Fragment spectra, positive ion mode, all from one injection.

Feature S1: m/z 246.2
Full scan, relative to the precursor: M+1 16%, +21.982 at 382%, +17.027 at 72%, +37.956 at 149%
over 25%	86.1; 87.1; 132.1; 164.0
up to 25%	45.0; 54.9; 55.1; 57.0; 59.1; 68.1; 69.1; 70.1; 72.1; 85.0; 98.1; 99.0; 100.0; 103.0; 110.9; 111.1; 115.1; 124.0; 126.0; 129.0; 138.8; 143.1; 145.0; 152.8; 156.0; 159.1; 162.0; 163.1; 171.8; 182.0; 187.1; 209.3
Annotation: Best ion formula, uncertain: C9H20N5O3+. The call may need more than this one scan. Retention 280 s.

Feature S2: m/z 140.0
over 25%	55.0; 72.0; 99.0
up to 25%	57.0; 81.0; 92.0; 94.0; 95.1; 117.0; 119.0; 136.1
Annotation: Reads as inorganic or metal-containing ion. Estimated probability 0.80. Retention 179 s.

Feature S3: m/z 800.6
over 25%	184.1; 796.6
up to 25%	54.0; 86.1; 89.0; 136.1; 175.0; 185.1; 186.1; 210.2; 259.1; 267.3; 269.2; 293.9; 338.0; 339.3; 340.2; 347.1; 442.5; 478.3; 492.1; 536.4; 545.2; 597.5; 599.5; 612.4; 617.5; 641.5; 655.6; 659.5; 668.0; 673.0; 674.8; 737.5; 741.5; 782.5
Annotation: A weak lead: PC O-38:2, C46H90NO7P, [M+H]+. Retention 126 s.

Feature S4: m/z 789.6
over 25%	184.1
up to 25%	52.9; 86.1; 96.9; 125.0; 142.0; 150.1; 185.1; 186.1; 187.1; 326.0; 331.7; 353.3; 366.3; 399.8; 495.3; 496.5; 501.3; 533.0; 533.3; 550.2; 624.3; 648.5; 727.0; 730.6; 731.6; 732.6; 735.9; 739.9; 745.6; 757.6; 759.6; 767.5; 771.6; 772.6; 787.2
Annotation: Best ion formula, uncertain: C43H86N2O8P+. Retention 110 s.

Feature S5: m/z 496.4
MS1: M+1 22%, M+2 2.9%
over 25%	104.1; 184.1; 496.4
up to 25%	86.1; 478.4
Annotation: Best ion formula, uncertain: C28H50NO6+. The call may need more than this one scan. Estimated probability 0.65. Retention 170 s.

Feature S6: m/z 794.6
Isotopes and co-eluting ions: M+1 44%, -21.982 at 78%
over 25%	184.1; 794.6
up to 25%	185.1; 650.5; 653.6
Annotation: Best ion formula, uncertain: C46H85NO7P+. A better scan would help confirm this. Retention 126 s.

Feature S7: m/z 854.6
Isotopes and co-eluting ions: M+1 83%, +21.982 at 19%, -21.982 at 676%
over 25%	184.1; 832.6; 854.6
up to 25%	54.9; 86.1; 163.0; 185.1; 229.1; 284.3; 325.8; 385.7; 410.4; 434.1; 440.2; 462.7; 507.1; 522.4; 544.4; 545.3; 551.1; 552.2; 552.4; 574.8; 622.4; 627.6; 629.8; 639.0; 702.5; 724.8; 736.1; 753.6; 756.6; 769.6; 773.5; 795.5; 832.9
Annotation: Best ion formula, uncertain: C46H90KNO8P+. Another ion of the same compound would help confirm this. Retention 119 s.

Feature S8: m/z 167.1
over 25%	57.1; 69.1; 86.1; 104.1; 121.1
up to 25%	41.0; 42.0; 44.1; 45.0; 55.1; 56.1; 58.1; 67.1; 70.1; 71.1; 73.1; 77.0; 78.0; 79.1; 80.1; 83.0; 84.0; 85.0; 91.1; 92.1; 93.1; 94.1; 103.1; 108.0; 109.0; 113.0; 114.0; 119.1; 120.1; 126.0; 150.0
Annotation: Best ion formula, uncertain: C6H7N4O2+. The call may need more than this one scan. Retention 255 s.

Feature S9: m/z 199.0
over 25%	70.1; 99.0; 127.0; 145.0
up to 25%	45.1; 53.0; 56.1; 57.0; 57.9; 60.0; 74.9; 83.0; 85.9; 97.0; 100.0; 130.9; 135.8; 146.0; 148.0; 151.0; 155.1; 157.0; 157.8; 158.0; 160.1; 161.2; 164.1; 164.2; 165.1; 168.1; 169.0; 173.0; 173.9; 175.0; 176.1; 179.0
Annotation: Reads as inorganic or metal-containing ion. A better scan would help confirm this. Estimated probability 0.77. Retention 196 s.

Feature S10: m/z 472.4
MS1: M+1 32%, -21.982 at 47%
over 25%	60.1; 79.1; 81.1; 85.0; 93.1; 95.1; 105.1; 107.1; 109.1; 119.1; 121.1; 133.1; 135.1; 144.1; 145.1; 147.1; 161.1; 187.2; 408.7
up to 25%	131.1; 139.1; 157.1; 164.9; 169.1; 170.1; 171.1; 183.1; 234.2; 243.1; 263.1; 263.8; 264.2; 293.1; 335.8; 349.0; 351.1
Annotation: Best ion formula, uncertain: C26H50NO6+. The call may need more than this one scan. Retention 138 s.

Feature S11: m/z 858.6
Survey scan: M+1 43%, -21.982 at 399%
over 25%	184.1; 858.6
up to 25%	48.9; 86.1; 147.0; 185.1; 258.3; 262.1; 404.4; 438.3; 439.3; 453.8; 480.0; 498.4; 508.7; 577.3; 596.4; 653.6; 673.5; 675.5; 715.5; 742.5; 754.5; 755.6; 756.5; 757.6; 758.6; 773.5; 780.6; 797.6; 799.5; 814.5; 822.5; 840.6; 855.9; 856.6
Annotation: Best ion formula, uncertain: C49H90NNaO7P+. Another ion of the same compound would help confirm this. Estimated probability 0.68. Retention 123 s.

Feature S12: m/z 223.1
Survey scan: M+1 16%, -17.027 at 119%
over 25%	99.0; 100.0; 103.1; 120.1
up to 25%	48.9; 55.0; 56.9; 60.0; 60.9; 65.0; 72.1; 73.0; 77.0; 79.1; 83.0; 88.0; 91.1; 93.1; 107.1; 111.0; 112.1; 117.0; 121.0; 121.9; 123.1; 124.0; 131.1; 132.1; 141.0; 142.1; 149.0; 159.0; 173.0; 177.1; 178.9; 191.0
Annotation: Best ion formula, uncertain: C9H19O6+. The call may need more than this one scan. Retention 221 s.

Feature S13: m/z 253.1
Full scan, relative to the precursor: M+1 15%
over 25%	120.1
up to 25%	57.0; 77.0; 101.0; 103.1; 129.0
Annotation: Best ion formula, uncertain: C11H17N4O3+. The call may need more than this one scan. Retention 220 s.

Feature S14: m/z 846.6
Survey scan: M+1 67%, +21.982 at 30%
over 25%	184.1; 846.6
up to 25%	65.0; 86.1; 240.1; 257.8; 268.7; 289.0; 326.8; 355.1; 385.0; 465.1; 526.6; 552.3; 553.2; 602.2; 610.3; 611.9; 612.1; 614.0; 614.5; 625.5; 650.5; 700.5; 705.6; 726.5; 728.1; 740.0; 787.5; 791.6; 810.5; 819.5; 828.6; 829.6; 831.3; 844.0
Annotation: A weak lead: PC O-42:7, C50H88NO7P, [M+H]+. Estimated probability 0.57. Retention 123 s.

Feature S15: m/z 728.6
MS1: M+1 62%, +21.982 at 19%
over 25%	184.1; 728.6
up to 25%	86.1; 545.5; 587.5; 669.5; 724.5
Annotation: Best ion formula, uncertain: C41H79NO7P+. The call may need more than this one scan. Retention 130 s.

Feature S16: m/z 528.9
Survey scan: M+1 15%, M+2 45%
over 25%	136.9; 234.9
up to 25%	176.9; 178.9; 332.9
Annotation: Reads as inorganic or metal-containing ion. Estimated probability 0.80. Retention 304 s.

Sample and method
Sample origin: Homo sapiens
Acquired on: ABI Sciex 6600 TripleTOF
Study design: Untargeted metabolomics of MCF-7 breast cancer cells comparing control cells with YEATS4 knockdown cells. The study tests how this histone crotonylation reader affects fatty acid metabolism. Pooled QC samples were also run.
Run details: material: breast cancer cells; genotype: wild type; strain: MCF-7; chromatography: Reversed phase; ACQUITY UPLC BEH Amide (100 x 2.1mm,1.7um)
Data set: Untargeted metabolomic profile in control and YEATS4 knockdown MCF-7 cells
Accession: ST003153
